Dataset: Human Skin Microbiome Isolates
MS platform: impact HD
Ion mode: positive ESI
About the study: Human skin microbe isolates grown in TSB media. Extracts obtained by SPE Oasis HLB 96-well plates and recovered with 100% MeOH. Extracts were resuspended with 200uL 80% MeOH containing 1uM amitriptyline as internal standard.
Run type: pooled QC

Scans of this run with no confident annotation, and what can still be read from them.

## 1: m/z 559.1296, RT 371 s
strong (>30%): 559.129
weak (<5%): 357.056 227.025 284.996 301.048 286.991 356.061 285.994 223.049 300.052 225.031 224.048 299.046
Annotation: Ion formula probably C26H25ClN6NaO3S+. A better scan would help confirm this.
Structure candidates for C26H25ClN6O3S [M+Na]+, most likely first: N#CCCN(C1CCCC1)S(=O)(=O)c1ccc(Nc2ncc3c(n2)-c2ccc(Cl)cc2NC(=O)C3)cc1: 8%; [C-]#[N+]CCN(C1CCCC1)S(=O)(=O)c1ccc(Nc2ncc3c(n2)-c2ccc(Cl)cc2NC(=O)C3)cc1: 3%; something else: 89%
Annotated peaks: 224.048: C9H10N3O2S+; 559.129: C26H25ClN6NaO3S+ (precursor)

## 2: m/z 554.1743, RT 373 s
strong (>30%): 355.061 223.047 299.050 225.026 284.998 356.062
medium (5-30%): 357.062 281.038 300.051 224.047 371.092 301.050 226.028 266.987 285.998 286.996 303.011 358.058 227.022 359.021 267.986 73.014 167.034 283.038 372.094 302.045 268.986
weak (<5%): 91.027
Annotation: Ion formula probably C26H29ClN7O3S+. Another ion of the same compound would help confirm this.
Annotated peaks: 227.022: C9H8ClN2O3+; 299.050: C14H16ClO3S+; 355.061: C15H11N6O3S+ loss of C11H18ClN; 357.062: C16H12ClN5O3+•; 371.092: C16H15N6O3S+ loss of C10H14ClN

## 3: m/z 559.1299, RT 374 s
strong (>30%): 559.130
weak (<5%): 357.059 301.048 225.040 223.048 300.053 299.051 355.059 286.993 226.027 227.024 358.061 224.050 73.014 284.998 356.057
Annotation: Ion formula probably C26H25ClN6NaO3S+. A better scan would help confirm this.
Structure candidates for C26H25ClN6O3S [M+Na]+, most likely first: N#CCCN(C1CCCC1)S(=O)(=O)c1ccc(Nc2ncc3c(n2)-c2ccc(Cl)cc2NC(=O)C3)cc1: 8%; [C-]#[N+]CCN(C1CCCC1)S(=O)(=O)c1ccc(Nc2ncc3c(n2)-c2ccc(Cl)cc2NC(=O)C3)cc1: 3%; something else: 89%
Annotated peaks: 223.048: C11H8N2NaO2+; 357.059: C22H13O3S+; 559.130: C26H25ClN6NaO3S+ (precursor)

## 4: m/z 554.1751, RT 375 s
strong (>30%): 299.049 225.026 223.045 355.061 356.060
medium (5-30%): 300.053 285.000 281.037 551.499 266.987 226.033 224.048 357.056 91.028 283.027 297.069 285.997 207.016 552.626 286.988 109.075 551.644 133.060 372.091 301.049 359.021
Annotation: Ion formula probably C26H29ClN7O3S+. Another ion of the same compound would help confirm this.
Annotated peaks: 91.028: C5H3N2+; 226.033: C13H8NOS+; 266.987: C12H8ClO3S+; 283.027: C15H8ClN2O2+; 301.049: C14H10ClN4O2+; 355.061: C15H11N6O3S+ loss of C11H18ClN; 357.056: C17H14ClN4OS+ loss of C9H15N3O2; 372.091: C20H14N5OS+ loss of C6H15ClN2O2

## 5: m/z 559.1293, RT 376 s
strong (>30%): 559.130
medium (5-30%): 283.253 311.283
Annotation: Ion formula probably C26H25ClN6NaO3S+. A better scan would help confirm this.

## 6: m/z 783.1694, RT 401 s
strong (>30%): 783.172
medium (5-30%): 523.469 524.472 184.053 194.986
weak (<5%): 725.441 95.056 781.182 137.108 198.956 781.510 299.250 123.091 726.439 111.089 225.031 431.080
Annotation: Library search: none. Formula: undetermined.

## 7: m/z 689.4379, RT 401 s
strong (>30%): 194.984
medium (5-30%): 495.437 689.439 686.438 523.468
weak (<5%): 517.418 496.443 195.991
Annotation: Ion formula probably C34H67NaO10P+.
Annotated peaks: 495.437: C29H60NaO4+ loss of C5H7O6P; 523.468: C31H64NaO4+ loss of C3H3O6P; 689.439: C34H67NaO10P+ (precursor)

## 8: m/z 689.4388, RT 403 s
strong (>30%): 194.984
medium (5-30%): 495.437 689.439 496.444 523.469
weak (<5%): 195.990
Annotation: Ion formula probably C34H67NaO10P+.
Annotated peaks: 495.437: C29H60NaO4+ loss of C5H7O6P; 523.469: C31H64NaO4+ loss of C3H3O6P; 689.439: C34H67NaO10P+ (precursor)

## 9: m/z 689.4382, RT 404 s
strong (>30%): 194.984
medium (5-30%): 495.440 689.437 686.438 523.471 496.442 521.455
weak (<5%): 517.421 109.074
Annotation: Ion formula probably C34H67NaO10P+.
Annotated peaks: 517.421: C31H58NaO4+ loss of C3H9O6P; 689.437: C34H67NaO10P+ (precursor)

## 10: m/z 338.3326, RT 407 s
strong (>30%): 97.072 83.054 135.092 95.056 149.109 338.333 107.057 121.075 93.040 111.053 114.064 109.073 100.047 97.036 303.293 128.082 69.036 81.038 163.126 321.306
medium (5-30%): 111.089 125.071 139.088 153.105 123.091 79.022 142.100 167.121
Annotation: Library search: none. Formula: undetermined. Mass differences fit NH3 to 321.306.

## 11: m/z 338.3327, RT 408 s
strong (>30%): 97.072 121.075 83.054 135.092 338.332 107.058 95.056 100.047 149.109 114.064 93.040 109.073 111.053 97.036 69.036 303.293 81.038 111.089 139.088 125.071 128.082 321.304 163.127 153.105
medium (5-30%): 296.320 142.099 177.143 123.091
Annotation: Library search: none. Formula: undetermined.

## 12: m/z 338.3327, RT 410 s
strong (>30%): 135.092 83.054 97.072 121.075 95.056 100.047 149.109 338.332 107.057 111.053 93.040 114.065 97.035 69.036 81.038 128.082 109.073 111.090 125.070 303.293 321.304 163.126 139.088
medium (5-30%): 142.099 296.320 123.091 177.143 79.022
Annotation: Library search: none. Formula: undetermined. Mass differences fit NH3 to 321.304.

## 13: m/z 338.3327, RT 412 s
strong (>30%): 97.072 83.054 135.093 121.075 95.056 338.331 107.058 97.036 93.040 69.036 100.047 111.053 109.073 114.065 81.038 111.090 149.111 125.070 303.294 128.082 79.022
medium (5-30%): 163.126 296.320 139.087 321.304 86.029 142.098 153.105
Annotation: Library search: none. Formula: undetermined. Mass differences fit H2O + NH3 to 303.294, C2H2O to 296.320.

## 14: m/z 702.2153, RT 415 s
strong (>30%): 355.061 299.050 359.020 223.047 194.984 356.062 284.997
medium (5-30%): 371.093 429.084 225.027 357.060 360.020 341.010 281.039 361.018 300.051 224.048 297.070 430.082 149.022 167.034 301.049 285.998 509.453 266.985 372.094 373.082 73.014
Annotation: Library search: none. Formula candidates: C32H36N3O15+ (93% of fragment height).

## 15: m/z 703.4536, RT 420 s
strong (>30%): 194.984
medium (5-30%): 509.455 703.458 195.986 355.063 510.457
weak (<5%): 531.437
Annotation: Ion formula probably C35H69NaO10P+.
Annotated peaks: 509.455: C30H62NaO4+ loss of C5H7O6P; 531.437: C32H60NaO4+ loss of C3H9O6P; 703.458: C35H69NaO10P+ (precursor)

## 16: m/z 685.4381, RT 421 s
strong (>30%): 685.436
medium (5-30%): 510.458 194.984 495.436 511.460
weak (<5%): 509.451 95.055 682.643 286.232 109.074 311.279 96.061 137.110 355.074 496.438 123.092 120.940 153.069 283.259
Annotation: Ion formula C42H63NaO4P+; adduct and structure open. Another ion of the same compound would help confirm this.

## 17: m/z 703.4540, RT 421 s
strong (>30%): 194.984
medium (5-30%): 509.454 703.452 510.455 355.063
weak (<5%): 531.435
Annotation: Ion formula probably C35H69NaO10P+.
Annotated peaks: 509.454: C30H62NaO4+ loss of C5H7O6P; 703.452: C35H69NaO10P+ (precursor)

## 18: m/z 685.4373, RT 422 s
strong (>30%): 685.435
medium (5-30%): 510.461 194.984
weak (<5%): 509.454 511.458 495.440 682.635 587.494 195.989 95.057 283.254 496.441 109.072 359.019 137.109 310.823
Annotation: Ion formula C42H63NaO4P+; adduct and structure open. Another ion of the same compound would help confirm this.

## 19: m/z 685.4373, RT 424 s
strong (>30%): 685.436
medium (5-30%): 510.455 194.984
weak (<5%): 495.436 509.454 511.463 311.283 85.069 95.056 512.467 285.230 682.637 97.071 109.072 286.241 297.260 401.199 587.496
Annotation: Ion formula probably C37H67O7P2+. A better scan would help confirm this.
Annotated peaks: 401.199: C20H35O4P2+; 685.436: C37H67O7P2+ (precursor)
